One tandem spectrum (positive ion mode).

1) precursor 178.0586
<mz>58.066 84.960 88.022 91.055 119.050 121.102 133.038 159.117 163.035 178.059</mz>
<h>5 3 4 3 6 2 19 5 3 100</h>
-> Precursor loses CH3NO to 133.038. Best ion formula, uncertain: C6H9N3NaO2+. Another ion of the same compound would help confirm this.

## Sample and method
MS platform: Q Exactive
Preparation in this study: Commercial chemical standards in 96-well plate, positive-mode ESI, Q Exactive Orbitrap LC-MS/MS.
Study design: Chemical standards were run individually in a 96-well plate to build reference MS/MS spectra for a GNPS library (MSMS-Chooser workflow). Each well holds one commercial compound; there is no biological comparison.
Method: positive ESI, Q Exactive Orbitrap
Run type: standard
Material: HISTIDINE
Project: MSMS-Chooser - GNPS00005
Repository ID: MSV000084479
